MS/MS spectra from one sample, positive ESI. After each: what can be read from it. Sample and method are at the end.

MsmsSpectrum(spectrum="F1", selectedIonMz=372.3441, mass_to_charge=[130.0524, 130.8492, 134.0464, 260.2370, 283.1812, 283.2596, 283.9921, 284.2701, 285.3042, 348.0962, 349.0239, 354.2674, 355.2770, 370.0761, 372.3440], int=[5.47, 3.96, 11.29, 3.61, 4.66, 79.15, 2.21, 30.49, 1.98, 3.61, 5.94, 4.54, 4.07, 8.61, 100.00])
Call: Ranked ion formulas (unconfirmed): C22H46NO3+, score 0.26. Eluted at 6.5 min.

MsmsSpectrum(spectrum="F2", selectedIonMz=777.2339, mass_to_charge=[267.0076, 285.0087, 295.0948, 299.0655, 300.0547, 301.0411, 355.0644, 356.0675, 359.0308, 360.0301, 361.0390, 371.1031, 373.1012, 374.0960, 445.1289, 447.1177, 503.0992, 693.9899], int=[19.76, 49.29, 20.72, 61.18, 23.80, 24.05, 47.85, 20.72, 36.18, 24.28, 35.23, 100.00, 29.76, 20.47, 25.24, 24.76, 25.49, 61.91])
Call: No confident match or formula. Eluted at 9.1 min.

MsmsSpectrum(spectrum="F3", selectedIonMz=372.2727, mass_to_charge=[84.0430, 97.1005, 102.0567, 125.1320, 130.0475, 131.0537, 148.0607, 149.0595, 151.1532, 225.2242, 257.1163, 264.2366, 268.1127, 340.7252, 354.2144, 354.2581, 370.3162, 372.2734], int=[3.54, 9.12, 23.35, 3.93, 60.06, 3.93, 100.00, 6.92, 2.36, 12.11, 4.09, 3.62, 3.14, 3.07, 3.78, 11.79, 2.91, 68.07], assignment=["", "C7H13+", "C4H8NO2+", "", "", "", "C5H10NO4+", "C9H9O2+", "", "", "", "", "", "", "", "", "", "C20H38NO5+ precursor"])
Call: Likely formula C20H37NO5 ([M+H]+, ion C20H38NO5+). This scan alone may not settle the call. Eluted at 6.1 min.

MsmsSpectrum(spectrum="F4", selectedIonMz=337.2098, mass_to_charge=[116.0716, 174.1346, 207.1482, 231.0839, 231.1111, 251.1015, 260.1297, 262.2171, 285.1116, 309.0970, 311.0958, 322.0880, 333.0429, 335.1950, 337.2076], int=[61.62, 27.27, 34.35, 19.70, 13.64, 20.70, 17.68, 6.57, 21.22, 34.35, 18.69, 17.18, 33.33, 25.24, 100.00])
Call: Ion formula C16H30N2NaO4+; adduct and structure open. Another ion of the same compound would help confirm this. Eluted at 4.5 min.

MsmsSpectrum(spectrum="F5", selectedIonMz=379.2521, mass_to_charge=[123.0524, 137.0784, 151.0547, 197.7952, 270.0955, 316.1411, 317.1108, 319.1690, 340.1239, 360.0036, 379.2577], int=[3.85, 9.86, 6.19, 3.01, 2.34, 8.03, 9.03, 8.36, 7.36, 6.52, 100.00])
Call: Tentative composition C19H36N2NaO4+. Another ion of the same compound would help confirm this. Eluted at 5.5 min.

MsmsSpectrum(spectrum="F6", selectedIonMz=641.3791, mass_to_charge=[145.0458, 201.1122, 217.0998, 229.1508, 234.1105, 298.1133, 299.2574, 300.0930, 317.2328, 317.2661, 318.2144, 318.2814, 319.2817, 339.1340, 364.0487, 417.1590, 547.0441, 600.9814], int=[13.39, 6.70, 6.54, 6.06, 8.45, 9.57, 25.68, 7.50, 20.90, 100.00, 6.22, 14.67, 13.88, 8.29, 6.06, 7.81, 8.29, 7.81], assignment=["", "C10H17O4+", "C17H13+", "", "", "", "C18H35O3+", "", "C17H33O5+", "C18H37O4+", "", "", "C18H39O4+", "C24H19O2+", "", "C15H29O13+", "", ""])
Call: Likely formula C30H56O14 ([M+H]+, ion C30H57O14+). This scan alone may not settle the call. Eluted at 5.5 min.

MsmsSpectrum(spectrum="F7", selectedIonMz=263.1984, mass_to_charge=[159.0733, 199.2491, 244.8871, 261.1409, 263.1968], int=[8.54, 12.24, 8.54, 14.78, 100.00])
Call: Ion formula C15H28NaO2+; adduct and structure open. Another ion of the same compound would help confirm this. Eluted at 5.9 min.

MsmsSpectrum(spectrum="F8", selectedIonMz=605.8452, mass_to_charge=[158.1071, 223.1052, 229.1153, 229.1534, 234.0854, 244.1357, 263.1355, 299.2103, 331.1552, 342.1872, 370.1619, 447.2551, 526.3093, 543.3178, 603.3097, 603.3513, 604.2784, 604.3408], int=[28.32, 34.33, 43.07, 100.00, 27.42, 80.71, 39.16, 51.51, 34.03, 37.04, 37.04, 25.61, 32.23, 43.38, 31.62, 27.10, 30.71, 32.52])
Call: No annotation. Eluted at 3.9 min.

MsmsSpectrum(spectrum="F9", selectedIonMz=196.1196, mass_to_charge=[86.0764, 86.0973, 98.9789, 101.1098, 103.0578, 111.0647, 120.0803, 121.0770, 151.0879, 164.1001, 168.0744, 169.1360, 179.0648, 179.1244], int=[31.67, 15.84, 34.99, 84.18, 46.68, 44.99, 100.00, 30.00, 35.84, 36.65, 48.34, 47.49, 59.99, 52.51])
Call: Fragments with one fitting formula: 111.0647 C4H7N4+, 86.0973 C5H12N+. Eluted at 1.6 min.

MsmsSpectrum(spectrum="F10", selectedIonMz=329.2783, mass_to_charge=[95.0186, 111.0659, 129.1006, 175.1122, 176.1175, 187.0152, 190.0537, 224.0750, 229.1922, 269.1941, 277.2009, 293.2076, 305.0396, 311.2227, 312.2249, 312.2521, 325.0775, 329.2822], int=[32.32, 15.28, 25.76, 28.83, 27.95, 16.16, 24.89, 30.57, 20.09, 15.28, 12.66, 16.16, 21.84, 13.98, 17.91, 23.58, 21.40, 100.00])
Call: Tentative composition C18H37N2O3+. This scan alone may not settle the call. Eluted at 4.5 min.

MsmsSpectrum(spectrum="F11", selectedIonMz=394.2572, mass_to_charge=[152.0063, 171.0541, 180.8961, 268.1181, 305.2411, 357.2818, 374.1638, 394.2543], int=[10.40, 8.89, 6.54, 7.21, 6.71, 8.89, 5.03, 100.00], assignment=["", "", "", "C11H19NNaO5+", "C18H34NaO2+", "", "", "C20H37NNaO5+ precursor"])
Call: Likely formula C20H37NO5 ([M+Na]+, ion C20H37NNaO5+). Another ion of the same compound would help confirm this. Eluted at 6.1 min.

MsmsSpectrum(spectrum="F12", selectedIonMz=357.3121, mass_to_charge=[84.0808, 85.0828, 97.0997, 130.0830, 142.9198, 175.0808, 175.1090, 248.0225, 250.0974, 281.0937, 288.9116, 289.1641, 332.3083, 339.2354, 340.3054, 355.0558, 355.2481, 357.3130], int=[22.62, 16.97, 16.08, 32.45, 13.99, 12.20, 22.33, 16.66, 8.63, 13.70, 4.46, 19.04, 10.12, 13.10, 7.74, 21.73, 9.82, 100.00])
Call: Fragments with one fitting formula: 97.0997 C7H13+, 84.0808 C5H10N+. Eluted at 5.1 min.

MsmsSpectrum(spectrum="F13", selectedIonMz=370.3270, mass_to_charge=[86.0975, 87.1044, 132.1001, 133.1038, 169.1571, 176.0663, 212.9918, 239.2379, 247.1554, 310.1179, 312.2965, 322.3126, 324.3297, 325.3223, 331.0493, 352.3117, 353.3462, 368.3781], int=[29.98, 9.61, 100.00, 9.47, 5.60, 6.46, 7.17, 4.16, 6.88, 4.59, 5.60, 7.46, 24.82, 9.90, 7.32, 10.19, 6.17, 5.60], assignment=["C5H12N+", "", "C6H14NO2+", "", "C11H21O+", "", "", "C16H31O+", "", "", "", "C21H40NO+", "", "", "", "", "", ""])
Call: Tentative composition C22H44NO3+. Eluted at 7.6 min.

MsmsSpectrum(spectrum="F14", selectedIonMz=562.3578, mass_to_charge=[171.1484, 199.1423, 200.1445, 217.1191, 229.1529, 230.1560, 244.1268, 265.1544, 298.2128, 299.2186, 360.1978, 364.2197, 397.2818, 398.2797, 544.3436, 560.2675, 560.3172, 562.3562], int=[43.33, 74.12, 8.84, 9.06, 100.00, 12.63, 12.40, 16.99, 58.25, 14.43, 11.15, 14.56, 54.44, 12.63, 18.29, 7.18, 13.64, 55.03], assignment=["C9H19N2O+", "", "", "C9H17N2O4+", "C11H21N2O3+", "", "", "C14H21N2O3+", "", "", "", "", "", "", "C29H46N5O5+", "", "", "C29H48N5O6+ precursor"])
Call: Tentative composition C29H48N5O6+. Eluted at 2.8 min.

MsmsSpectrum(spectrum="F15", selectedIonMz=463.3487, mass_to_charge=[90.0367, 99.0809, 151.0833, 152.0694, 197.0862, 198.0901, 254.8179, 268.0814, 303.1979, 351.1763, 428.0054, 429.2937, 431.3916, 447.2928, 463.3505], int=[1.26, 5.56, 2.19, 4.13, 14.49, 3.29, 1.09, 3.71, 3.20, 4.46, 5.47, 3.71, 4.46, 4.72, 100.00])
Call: Ion formula C25H48N2NaO4+; adduct and structure open. Another ion of the same compound would help confirm this. Eluted at 7.0 min.

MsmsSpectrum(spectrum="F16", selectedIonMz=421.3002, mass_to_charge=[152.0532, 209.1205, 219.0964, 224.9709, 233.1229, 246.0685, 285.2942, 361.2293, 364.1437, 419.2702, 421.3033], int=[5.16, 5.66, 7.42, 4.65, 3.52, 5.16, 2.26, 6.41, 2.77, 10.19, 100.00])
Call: Ion formula C22H42N2NaO4+; adduct and structure open. Another ion of the same compound would help confirm this. Eluted at 6.5 min.

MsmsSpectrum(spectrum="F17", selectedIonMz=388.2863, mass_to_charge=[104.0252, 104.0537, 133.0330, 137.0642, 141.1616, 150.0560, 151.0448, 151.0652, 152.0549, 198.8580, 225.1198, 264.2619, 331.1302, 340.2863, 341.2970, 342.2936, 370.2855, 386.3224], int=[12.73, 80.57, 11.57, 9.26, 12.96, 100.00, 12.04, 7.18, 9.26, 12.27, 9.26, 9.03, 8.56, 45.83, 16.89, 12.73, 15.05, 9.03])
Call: Neutral losses: CH4S to 340.2863. Ranked ion formulas (unconfirmed): C21H42NO3S+, score 0.27. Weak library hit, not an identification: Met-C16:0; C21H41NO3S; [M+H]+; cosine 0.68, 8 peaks. Eluted at 7.3 min.

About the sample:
Species: Staphylococcus epidermidis
Instrument: maXis
Sample metadata: medium: Tryptic Soy Broth; setting: healthy human skin isolate; extract: methanol; material: bacterial culture supernatant extract
Title: Staphylococcus healthy skin isolates
